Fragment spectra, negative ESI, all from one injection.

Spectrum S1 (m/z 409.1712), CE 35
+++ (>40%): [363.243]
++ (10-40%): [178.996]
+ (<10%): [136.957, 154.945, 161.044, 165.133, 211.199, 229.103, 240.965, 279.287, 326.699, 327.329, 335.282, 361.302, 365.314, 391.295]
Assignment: Ion formula C17H29O11-; adduct and structure open. A better scan would help confirm this. Much of the strong signal is not assigned to this ion. Retention time: 26.8 min.

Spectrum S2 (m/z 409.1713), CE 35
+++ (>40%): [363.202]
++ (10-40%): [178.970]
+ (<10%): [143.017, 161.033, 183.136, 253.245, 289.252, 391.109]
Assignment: Tentative composition C17H29O11-. A better scan would help confirm this. Much of the strong signal is not assigned to this ion. Retention time: 26.3 min.

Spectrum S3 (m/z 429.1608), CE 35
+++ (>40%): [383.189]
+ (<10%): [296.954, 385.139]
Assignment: Tentative composition C16H29O13-. A better scan would help confirm this. Much of the strong signal is not assigned to this ion. Retention time: 26.9 min.

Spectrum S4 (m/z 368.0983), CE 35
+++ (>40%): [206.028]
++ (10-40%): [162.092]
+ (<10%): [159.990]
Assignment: Tentative composition C16H18NO9-. A better scan would help confirm this. Much of the strong signal is not assigned to this ion. Retention time: 25.7 min.

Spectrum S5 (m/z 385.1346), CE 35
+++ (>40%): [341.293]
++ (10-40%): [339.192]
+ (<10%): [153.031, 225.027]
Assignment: Tentative composition C14H25O12-. This ion alone may not settle the call. Much of the strong signal is not assigned to this ion. Retention time: 24.8 min.

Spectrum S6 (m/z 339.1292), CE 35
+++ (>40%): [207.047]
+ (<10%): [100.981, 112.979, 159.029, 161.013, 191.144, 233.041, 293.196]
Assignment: Ion formula C13H23O10-; adduct and structure open. A better scan would help confirm this. Much of the strong signal is not assigned to this ion. Retention time: 25.1 min.

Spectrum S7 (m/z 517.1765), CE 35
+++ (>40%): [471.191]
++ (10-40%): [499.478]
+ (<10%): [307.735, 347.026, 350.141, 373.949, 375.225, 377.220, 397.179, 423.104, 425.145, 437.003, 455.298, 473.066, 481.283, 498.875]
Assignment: Tentative formulas, best first: C27H28F3N2O3S- (score 0.53, explains 51%). The spectrum may be mixed. Retention time: 26.4 min.

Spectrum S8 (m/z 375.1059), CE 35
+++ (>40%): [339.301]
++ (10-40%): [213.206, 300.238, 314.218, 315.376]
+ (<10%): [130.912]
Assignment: Tentative composition C13H24ClO10-. This ion alone may not settle the call. Much of the strong signal is not assigned to this ion. Retention time: 25.0 min.

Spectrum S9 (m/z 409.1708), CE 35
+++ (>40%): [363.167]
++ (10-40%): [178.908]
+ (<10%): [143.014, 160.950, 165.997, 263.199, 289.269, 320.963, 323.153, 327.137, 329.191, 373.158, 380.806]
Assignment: Tentative composition C17H29O11-. Retention time: 26.3 min.
Peaks: 363.167 C16H27O9- loss of CH2O2

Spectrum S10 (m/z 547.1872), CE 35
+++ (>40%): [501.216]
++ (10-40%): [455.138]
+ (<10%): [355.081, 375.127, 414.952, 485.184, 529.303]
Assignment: Not annotated. Retention time: 25.2 min.

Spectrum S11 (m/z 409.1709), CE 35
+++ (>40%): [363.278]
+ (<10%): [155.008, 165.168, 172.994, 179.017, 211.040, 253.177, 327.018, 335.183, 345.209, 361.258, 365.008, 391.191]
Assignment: Ion formula C17H29O11-; adduct and structure open. A better scan would help confirm this. Much of the strong signal is not assigned to this ion. Retention time: 26.8 min.

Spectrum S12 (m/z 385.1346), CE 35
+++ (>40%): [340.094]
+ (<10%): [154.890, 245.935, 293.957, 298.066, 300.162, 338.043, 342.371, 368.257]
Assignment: Tentative composition C14H25O12-. This ion alone may not settle the call. Much of the strong signal is not assigned to this ion. Retention time: 25.4 min.

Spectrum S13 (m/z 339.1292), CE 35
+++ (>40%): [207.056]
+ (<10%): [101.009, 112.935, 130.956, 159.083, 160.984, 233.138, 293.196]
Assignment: Ion formula C13H23O10-; adduct and structure open. A better scan would help confirm this. Much of the strong signal is not assigned to this ion. Retention time: 25.1 min.

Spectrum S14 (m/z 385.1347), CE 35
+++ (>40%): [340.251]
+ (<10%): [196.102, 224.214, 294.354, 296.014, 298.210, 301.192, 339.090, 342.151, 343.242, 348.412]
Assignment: Tentative composition C14H25O12-. This ion alone may not settle the call. Much of the strong signal is not assigned to this ion. Retention time: 25.4 min.

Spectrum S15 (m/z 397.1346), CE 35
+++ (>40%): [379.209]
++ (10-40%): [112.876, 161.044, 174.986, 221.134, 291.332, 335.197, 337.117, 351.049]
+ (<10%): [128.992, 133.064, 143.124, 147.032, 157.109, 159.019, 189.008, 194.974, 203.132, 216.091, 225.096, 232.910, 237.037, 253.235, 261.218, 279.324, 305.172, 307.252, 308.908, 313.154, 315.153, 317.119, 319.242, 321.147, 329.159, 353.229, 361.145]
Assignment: Tentative composition C15H25O12-. Much of the strong signal is not assigned to this ion. Retention time: 26.0 min.

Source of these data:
Listed for the study as a whole: Petroselinum crispum, blank sample
Instrument: LTQ-FT (Thermo Fisher Scientific)
Sample metadata: organism: Petroselinum crispum; cultivar: Paramount; treatment: cultivation shelf grown, 34S labeled; tissue: root
Title: LC-MS analysis of parsley
